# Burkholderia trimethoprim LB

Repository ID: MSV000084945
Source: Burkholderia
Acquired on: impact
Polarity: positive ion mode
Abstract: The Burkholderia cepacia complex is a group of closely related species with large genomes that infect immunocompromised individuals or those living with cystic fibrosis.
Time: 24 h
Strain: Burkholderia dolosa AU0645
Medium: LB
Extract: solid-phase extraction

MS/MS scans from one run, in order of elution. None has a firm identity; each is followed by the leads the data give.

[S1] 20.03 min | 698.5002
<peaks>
* 81.070  6 C6H9+
* 85.101  7 C6H13+
* 91.055  4 C7H7+
* 95.085  9 C7H11+
* 107.086  5 C8H11+
* 109.101  6 C8H13+
* 111.044  10 C6H7O2+
* 111.117  5 C8H15+
* 119.086  100 C9H11+
* 120.089  8
* 123.116  4 C9H15+
* 129.054  5 C6H9O3+
* 135.081  19 C9H11O+
* 267.269  12 C18H35O+
* 413.328  19
* 414.331  6
* 529.390  11 C33H53O5+
* 547.400  32 C33H55O6+
* 548.403  14
* 681.473  20 C42H65O7+ (NH3 lost)
* 682.478  9
</peaks>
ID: Best ion formula, uncertain: C42H68NO7+.
Structure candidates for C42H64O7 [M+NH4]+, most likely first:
- CCCCCCCCCCCCCCCCCC(=O)OCC(O)C1OC(c2ccc(C)c(C)c2)OC2COC(c3ccc(C)c(C)c3)OC21 0.33
- other 0.67

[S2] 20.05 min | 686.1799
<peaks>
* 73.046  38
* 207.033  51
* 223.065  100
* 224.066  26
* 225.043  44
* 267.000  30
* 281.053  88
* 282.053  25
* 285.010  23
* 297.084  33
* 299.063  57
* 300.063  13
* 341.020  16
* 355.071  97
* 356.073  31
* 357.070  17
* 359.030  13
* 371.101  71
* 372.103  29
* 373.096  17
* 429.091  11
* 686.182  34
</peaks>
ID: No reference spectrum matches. No confident formula.

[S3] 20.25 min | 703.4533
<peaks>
* 119.086  4 C9H11+
* 120.089  2
* 263.129  1
* 703.455  100 precursor
</peaks>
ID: Best ion formula, uncertain: C42H64NaO7+. This ion alone may not settle the call.

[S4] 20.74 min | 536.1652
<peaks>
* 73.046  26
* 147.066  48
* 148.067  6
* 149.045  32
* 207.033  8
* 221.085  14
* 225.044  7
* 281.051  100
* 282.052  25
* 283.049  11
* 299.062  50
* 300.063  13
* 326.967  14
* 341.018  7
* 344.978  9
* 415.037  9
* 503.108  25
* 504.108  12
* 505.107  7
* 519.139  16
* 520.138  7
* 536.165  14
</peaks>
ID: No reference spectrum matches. No confident formula. Neutral losses: NH3 to 519.139. By mass alone: 149.045 C5H9O5+, 147.066 C6H11O4+.
